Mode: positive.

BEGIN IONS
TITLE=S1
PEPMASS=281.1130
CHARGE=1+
219.0763 100 C11H11N2O3+ (C2H6O2 lost)
237.0905 44 C11H13N2O4+ (C2H4O lost)
193.0972 37 C10H13N2O2+ (C3H4O3 lost)
89.0603 34 C4H9O2+ (C9H8N2O3 lost)
107.0706 29 C4H11O3+ (C9H6N2O2 lost)
220.0830 19
175.0525 18 C9H7N2O2+ (C4H10O3 lost)
147.0564 8 C8H7N2O+ (C5H10O4 lost)
238.0932 6
231.9019 5
123.1186 5 C9H15+ (C4H2N2O5 lost)
84.9608 5
232.9303 4
202.1093 4
241.8854 4
133.9981 3
258.8956 3
153.9399 3
END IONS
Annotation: Tentative composition C13H17N2O5+. This ion alone may not settle the call. RT = 2.2 min

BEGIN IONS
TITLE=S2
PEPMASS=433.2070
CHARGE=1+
155.0701 100
433.2063 32 C20H33O10+ precursor
173.0807 21 C8H13O4+
217.1068 15 C10H17O5+
111.0442 13 C6H7O2+
156.0735 10
389.1800 8 C18H29O9+ (C2H4O lost)
83.0497 7 C5H7O+
129.0546 5 C6H9O3+
127.0754 4 C7H11O2+
174.0840 2
101.0600 2
199.0963 2
390.1830 2
261.1324 2
113.0599 2
END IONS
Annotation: [M+H]+ of C20H32O10; best candidate, uncertain: 1,4,7,14,17,20-hexaoxacyclohexacosane-8,13,21,26-tetrone, O=C1CCCCC(=O)OCCOCCOC(=O)CCCCC(=O)OCCOCCO1. Class: Carboxylic acids and derivatives. RT = 2.2 min.
Candidates for C20H32O10 [M+H]+, with the chance of each: 1,4,7,14,17,20-hexaoxacyclohexacosane-8,13,21,26-tetrone, O=C1CCCCC(=O)OCCOCCOC(=O)CCCCC(=O)OCCOCCO1, p=0.67; something else, p=0.33

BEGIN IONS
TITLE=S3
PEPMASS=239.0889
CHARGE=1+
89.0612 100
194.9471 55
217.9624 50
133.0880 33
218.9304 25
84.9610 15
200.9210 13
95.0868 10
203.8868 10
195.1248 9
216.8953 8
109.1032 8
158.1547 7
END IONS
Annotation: Composition C10H16NaO5+; not identified further. This ion alone may not settle the call. RT = 2.2 min

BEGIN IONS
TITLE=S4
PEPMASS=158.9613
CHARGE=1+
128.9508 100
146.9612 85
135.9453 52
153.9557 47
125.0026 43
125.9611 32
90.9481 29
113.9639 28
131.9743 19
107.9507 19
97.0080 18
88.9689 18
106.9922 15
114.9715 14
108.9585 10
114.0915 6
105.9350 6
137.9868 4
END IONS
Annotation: Likely inorganic or metal-containing ion. RT = 2.2 min

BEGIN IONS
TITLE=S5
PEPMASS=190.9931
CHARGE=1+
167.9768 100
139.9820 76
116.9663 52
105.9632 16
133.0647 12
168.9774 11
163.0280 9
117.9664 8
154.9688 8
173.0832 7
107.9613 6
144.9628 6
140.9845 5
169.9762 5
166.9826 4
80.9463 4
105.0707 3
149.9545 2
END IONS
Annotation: Likely inorganic or metal-containing ion. RT = 2.2 min

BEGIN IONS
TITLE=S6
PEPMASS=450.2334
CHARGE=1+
155.0701 100
433.2063 80 C20H33O10+ (NH3 lost)
434.2095 24
173.0806 21 C8H13O4+
217.1069 19 C10H17O5+
111.0443 13 C6H7O2+
389.1801 12 C18H29O9+ (C2H7NO lost)
156.0734 10
83.0503 4 C5H7O+
435.2209 4
390.1917 3
127.0769 3
218.1139 3
433.1495 3
129.0556 2
345.1570 2
END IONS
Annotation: Likely 1,4,7,14,17,20-hexaoxacyclohexacosane-8,13,21,26-tetrone, O=C1CCCCC(=O)OCCOCCOC(=O)CCCCC(=O)OCCOCCO1 (C20H32O10, [M+NH4]+). Class: Carboxylic acids and derivatives. RT = 2.2 min.
Candidates for C20H32O10 [M+NH4]+, with the chance of each: 1,4,7,14,17,20-hexaoxacyclohexacosane-8,13,21,26-tetrone, O=C1CCCCC(=O)OCCOCCOC(=O)CCCCC(=O)OCCOCCO1, p=0.74; something else, p=0.26

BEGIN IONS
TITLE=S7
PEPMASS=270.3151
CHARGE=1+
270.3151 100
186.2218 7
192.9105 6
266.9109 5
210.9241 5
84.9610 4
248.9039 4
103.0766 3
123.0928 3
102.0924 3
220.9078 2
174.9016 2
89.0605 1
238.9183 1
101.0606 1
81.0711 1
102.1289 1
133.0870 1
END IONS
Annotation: Tentative composition C18H40N+. This scan alone may not settle the call. RT = 2.2 min

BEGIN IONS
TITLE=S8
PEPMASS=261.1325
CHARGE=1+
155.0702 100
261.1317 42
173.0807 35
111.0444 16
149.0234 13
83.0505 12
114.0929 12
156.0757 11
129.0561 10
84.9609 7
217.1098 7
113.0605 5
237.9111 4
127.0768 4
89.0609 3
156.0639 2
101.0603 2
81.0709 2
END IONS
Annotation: Likely magnesium adduct ion: MgC12H19N3O2+. RT = 2.2 min

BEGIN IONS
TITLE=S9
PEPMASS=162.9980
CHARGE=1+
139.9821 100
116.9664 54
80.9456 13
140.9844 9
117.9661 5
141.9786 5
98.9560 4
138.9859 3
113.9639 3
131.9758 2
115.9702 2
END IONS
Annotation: Likely inorganic or metal-containing ion. RT = 2.2 min

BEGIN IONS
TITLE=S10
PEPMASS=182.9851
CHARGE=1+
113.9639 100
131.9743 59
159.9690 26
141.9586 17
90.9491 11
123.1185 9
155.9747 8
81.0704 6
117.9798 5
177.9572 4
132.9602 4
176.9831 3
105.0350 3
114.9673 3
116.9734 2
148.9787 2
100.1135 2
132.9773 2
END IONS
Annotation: Likely inorganic or metal-containing ion. RT = 2.2 min

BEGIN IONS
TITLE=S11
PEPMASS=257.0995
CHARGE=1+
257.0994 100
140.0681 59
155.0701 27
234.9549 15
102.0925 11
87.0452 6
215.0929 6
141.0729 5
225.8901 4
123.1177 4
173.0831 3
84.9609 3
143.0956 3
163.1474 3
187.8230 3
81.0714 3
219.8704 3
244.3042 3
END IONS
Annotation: Composition C10H18NaO6+; not identified further. This ion alone may not settle the call. RT = 2.3 min

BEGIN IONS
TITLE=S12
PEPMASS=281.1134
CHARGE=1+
219.0761 100 C11H11N2O3+ (C2H6O2 lost)
237.0871 43 C11H13N2O4+ (C2H4O lost)
89.0610 33 C4H9O2+ (C9H8N2O3 lost)
107.0705 32 C4H11O3+ (C9H6N2O2 lost)
175.0523 20 C9H7N2O2+ (C4H10O3 lost)
193.1000 19 C10H13N2O2+ (C3H4O3 lost)
220.0826 14
147.0569 12 C8H7N2O+ (C5H10O4 lost)
149.0723 5 C8H9N2O+ (C5H8O4 lost)
259.8973 5
87.0450 4 C4H7O2+ (C9H10N2O3 lost)
231.8997 4
84.9606 4
194.1035 4
122.1386 3
END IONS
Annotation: Tentative composition C13H17N2O5+. This ion alone may not settle the call. RT = 2.3 min

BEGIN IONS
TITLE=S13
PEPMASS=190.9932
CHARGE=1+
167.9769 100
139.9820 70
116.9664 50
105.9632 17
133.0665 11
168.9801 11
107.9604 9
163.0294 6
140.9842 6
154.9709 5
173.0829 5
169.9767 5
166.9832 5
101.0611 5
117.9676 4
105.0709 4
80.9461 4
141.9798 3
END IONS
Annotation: Likely inorganic or metal-containing ion. RT = 2.3 min

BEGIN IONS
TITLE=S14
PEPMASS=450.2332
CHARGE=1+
155.0701 100
433.2065 90 C20H33O10+ (NH3 lost)
434.2098 25
173.0808 19 C8H13O4+
217.1071 16 C10H17O5+
389.1803 12 C18H29O9+ (C2H7NO lost)
111.0457 11 C6H7O2+
156.0740 9
83.0498 4 C5H7O+
435.2120 4
129.0562 4 C6H9O3+
433.1503 3
127.0771 3
433.1218 3
218.1138 3
174.0855 2
END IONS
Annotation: Likely 1,4,7,14,17,20-hexaoxacyclohexacosane-8,13,21,26-tetrone, O=C1CCCCC(=O)OCCOCCOC(=O)CCCCC(=O)OCCOCCO1 (C20H32O10, [M+NH4]+). Class: Carboxylic acids and derivatives. RT = 2.3 min.
Candidates for C20H32O10 [M+NH4]+, with the chance of each: 1,4,7,14,17,20-hexaoxacyclohexacosane-8,13,21,26-tetrone, O=C1CCCCC(=O)OCCOCCOC(=O)CCCCC(=O)OCCOCCO1, p=0.74; something else, p=0.26

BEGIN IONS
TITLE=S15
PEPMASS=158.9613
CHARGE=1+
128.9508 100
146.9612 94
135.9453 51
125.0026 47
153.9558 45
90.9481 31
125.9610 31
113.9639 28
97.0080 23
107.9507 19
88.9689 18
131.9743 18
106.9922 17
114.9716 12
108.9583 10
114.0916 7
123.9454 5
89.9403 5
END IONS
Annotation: Likely inorganic or metal-containing ion. RT = 2.3 min

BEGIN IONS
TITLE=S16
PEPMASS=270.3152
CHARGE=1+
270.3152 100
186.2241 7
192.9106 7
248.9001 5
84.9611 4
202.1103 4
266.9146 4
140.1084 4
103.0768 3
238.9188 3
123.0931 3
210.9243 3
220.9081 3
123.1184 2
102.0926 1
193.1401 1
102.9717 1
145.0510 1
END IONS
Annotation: Tentative composition C18H40N+. This scan alone may not settle the call. RT = 2.3 min

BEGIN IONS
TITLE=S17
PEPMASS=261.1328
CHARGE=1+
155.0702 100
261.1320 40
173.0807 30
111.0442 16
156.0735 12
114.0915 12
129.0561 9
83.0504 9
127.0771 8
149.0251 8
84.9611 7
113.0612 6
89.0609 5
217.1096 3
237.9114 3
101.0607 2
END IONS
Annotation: Likely magnesium adduct ion: MgC12H19N3O2+. RT = 2.3 min

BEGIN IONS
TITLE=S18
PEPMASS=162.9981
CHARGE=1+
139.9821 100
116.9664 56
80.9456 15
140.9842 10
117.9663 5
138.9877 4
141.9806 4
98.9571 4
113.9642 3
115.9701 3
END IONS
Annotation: Likely inorganic or metal-containing ion. RT = 2.4 min

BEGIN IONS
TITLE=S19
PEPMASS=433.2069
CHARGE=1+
155.0701 100
433.2065 33 C20H33O10+ precursor
173.0808 21 C8H13O4+
217.1069 16 C10H17O5+
111.0443 14 C6H7O2+
156.0736 10
389.1802 8 C18H29O9+ (C2H4O lost)
83.0497 7 C5H7O+
129.0546 6 C6H9O3+
127.0755 5 C7H11O2+
261.1333 2
174.0841 2
390.1843 2
218.1101 2
113.0599 2
101.0601 2
END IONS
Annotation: [M+H]+ of C20H32O10; best candidate, uncertain: 1,4,7,14,17,20-hexaoxacyclohexacosane-8,13,21,26-tetrone, O=C1CCCCC(=O)OCCOCCOC(=O)CCCCC(=O)OCCOCCO1. Class: Carboxylic acids and derivatives. RT = 2.4 min.
Candidates for C20H32O10 [M+H]+, with the chance of each: 1,4,7,14,17,20-hexaoxacyclohexacosane-8,13,21,26-tetrone, O=C1CCCCC(=O)OCCOCCOC(=O)CCCCC(=O)OCCOCCO1, p=0.67; something else, p=0.33

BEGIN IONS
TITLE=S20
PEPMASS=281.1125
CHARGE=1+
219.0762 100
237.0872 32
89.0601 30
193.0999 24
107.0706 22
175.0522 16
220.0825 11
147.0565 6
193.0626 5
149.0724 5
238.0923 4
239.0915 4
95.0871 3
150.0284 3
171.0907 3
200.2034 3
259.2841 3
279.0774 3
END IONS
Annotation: Tentative formulas, best first: C13H17N2O5+ 0.60. The first would be C13H16N2O5 as [M+H]+. Assuming C13H17N2O5+: fragment formulas: 237.0872 C11H13N2O4+, 219.0762 C11H11N2O3+, 193.0999 C10H13N2O2+, 193.0626 C9H9N2O3+, 175.0522 C9H7N2O2+, 149.0724 C8H9N2O+, 147.0565 C8H7N2O+, 107.0706 C4H11O3+, 89.0601 C4H9O2+. RT = 2.4 min

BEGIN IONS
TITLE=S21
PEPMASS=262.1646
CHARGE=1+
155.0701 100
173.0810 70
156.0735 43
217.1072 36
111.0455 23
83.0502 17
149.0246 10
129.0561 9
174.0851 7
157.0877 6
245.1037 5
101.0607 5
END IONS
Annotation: Tentative composition C12H24NO5+. This scan alone may not settle the call. RT = 2.4 min

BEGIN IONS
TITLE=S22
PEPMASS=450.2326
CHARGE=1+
155.0701 100
433.2063 83 C20H33O10+ (NH3 lost)
434.2101 22
173.0807 19 C8H13O4+
217.1068 18 C10H17O5+
111.0443 12 C6H7O2+
156.0735 11
389.1800 9 C18H29O9+ (C2H7NO lost)
83.0504 4 C5H7O+
129.0561 3
127.0768 3
390.1886 3
345.1596 3
END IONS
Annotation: Likely 1,4,7,14,17,20-hexaoxacyclohexacosane-8,13,21,26-tetrone, O=C1CCCCC(=O)OCCOCCOC(=O)CCCCC(=O)OCCOCCO1 (C20H32O10, [M+NH4]+). Class: Carboxylic acids and derivatives. RT = 2.4 min.
Candidates for C20H32O10 [M+NH4]+, with the chance of each: 1,4,7,14,17,20-hexaoxacyclohexacosane-8,13,21,26-tetrone, O=C1CCCCC(=O)OCCOCCOC(=O)CCCCC(=O)OCCOCCO1, p=0.74; something else, p=0.26

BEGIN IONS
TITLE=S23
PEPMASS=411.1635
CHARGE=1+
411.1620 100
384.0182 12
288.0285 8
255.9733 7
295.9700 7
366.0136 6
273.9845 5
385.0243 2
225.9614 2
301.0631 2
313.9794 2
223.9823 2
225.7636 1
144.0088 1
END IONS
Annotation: Composition C18H28NaO9+; not identified further. This ion alone may not settle the call. RT = 2.4 min

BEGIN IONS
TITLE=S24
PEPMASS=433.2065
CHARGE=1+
155.0701 100
433.2064 34 C20H33O10+ precursor
173.0807 21 C8H13O4+
217.1067 16 C10H17O5+
111.0442 14 C6H7O2+
156.0735 10
389.1801 8 C18H29O9+ (C2H4O lost)
83.0496 7 C5H7O+
129.0546 5 C6H9O3+
127.0753 5 C7H11O2+
261.1327 2
218.1102 2
345.1537 2
174.0840 2
101.0601 2
390.1834 2
END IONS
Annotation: [M+H]+ of C20H32O10; best candidate, uncertain: 1,4,7,14,17,20-hexaoxacyclohexacosane-8,13,21,26-tetrone, O=C1CCCCC(=O)OCCOCCOC(=O)CCCCC(=O)OCCOCCO1. Class: Carboxylic acids and derivatives. RT = 2.4 min.
Candidates for C20H32O10 [M+H]+, with the chance of each: 1,4,7,14,17,20-hexaoxacyclohexacosane-8,13,21,26-tetrone, O=C1CCCCC(=O)OCCOCCOC(=O)CCCCC(=O)OCCOCCO1, p=0.67; something else, p=0.33

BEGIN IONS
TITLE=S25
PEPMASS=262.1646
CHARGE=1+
155.0701 100
173.0811 46 C8H13O4+ (C4H11NO lost)
217.1078 41 C10H17O5+ (C2H7N lost)
111.0454 31 C6H7O2+ (C6H17NO3 lost)
156.0761 25
129.0561 25 C6H9O3+ (C6H15NO2 lost)
101.0607 11 C5H9O2+ (C7H15NO3 lost)
149.0247 10
83.0502 10 C5H7O+ (C7H17NO4 lost)
84.9610 9
174.0857 6
127.0770 6 C7H11O2+ (C5H13NO3 lost)
102.0924 5
101.0670 5
END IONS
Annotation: Ion C12H24NO5+, likely [M+NH4]+ of C12H20O5; structure open. This scan alone may not settle the call. RT = 2.5 min

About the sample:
Species: Homo sapiens
Instrument: Q Exactive
Preparation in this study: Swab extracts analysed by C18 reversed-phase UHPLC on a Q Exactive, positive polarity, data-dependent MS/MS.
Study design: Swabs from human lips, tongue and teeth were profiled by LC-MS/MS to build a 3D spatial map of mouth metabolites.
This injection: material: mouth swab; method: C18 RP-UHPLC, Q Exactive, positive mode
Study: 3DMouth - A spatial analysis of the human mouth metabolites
